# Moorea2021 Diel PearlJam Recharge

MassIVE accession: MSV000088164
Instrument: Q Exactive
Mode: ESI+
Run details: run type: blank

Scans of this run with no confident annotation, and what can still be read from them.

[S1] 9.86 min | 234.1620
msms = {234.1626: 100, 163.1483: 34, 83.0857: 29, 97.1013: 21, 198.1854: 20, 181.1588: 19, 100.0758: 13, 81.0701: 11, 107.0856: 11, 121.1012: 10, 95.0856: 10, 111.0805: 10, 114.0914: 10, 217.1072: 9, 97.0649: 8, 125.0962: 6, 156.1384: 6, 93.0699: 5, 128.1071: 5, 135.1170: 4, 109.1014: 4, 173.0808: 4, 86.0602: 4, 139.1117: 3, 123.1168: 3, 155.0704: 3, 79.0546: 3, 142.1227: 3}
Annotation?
Neutral losses: HCl to 198.1854. Ion formula probably C12H25ClNO+. Confidence 0.79.

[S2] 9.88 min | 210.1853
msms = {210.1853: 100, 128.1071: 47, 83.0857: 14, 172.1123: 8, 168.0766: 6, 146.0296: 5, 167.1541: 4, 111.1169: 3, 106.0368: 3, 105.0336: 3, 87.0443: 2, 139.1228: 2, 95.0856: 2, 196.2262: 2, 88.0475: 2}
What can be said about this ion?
Ion C13H24NO+, likely [M+H]+ of C13H23NO; structure open. This scan alone may not settle the call. Confidence 0.80.

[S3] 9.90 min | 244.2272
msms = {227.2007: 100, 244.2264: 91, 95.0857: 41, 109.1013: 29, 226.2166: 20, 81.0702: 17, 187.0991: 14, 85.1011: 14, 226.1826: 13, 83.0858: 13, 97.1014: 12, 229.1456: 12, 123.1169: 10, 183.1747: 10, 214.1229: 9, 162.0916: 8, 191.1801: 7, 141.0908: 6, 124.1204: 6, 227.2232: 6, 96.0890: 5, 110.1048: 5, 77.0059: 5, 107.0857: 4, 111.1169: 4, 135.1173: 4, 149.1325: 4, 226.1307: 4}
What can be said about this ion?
Neutral losses: NH3 to 227.2007, H2O to 226.2166. Tentatively N-lauroylethanolamine, CCCCCCCCCCCC(=O)NCCO or a related isomer (C14H29NO2, [M+H]+). Confidence 0.70.

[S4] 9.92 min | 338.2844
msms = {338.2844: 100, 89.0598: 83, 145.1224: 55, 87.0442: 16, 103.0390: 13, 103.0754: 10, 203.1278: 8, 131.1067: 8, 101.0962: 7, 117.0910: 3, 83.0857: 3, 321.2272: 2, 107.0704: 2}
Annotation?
Low-mass fragments fit 131.1067 C7H15O2+, 103.0754 C5H11O2+, 103.0390 C4H7O3+, 89.0598 C4H9O2+, 87.0442 C4H7O2+. Formula: undetermined. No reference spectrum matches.

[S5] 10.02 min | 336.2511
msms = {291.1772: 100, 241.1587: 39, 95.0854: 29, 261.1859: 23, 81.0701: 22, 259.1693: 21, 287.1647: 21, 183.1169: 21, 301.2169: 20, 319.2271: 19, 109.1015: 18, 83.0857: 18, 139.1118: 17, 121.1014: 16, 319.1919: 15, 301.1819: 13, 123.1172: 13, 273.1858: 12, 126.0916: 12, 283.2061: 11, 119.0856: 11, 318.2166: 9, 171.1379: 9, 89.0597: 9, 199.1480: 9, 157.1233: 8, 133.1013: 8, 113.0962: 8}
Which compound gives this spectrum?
Ion formula probably C18H35NNaO3+. This ion alone may not settle the call.

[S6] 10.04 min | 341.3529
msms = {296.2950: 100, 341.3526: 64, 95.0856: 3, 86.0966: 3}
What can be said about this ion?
Neutral losses: C2H7N to 296.2950. Tentatively N-[3-(dimethylamino)propyl]hexadecanamide, CCCCCCCCCCCCCCCC(=O)NCCCN(C)C or a related isomer (C21H44N2O, [M+H]+). Confidence 0.70.
Possible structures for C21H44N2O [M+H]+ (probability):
N-[3-(dimethylamino)propyl]hexadecanamide, CCCCCCCCCCCCCCCC(=O)NCCCN(C)C 0.70
none of these 0.30

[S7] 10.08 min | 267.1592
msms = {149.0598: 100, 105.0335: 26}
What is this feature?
[M+H]+ of C15H22O4; best candidate, uncertain: 2-(2-butoxyethoxy)ethyl benzoate, CCCCOCCOCCOC(=O)c1ccccc1. Confidence 0.70.
Possible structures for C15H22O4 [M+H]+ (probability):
2-(2-butoxyethoxy)ethyl benzoate, CCCCOCCOCCOC(=O)c1ccccc1 0.70
none of these 0.30

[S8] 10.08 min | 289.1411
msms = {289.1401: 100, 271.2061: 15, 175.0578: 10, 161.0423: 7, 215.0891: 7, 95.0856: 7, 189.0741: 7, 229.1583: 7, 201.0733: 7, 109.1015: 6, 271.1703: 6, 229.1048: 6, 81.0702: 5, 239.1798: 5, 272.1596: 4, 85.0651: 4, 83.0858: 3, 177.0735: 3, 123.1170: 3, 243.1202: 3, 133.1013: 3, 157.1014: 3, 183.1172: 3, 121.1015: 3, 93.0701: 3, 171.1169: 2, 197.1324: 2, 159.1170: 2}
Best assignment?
Ion C15H22NaO4+, likely [M+Na]+ of C15H22O4; structure open.
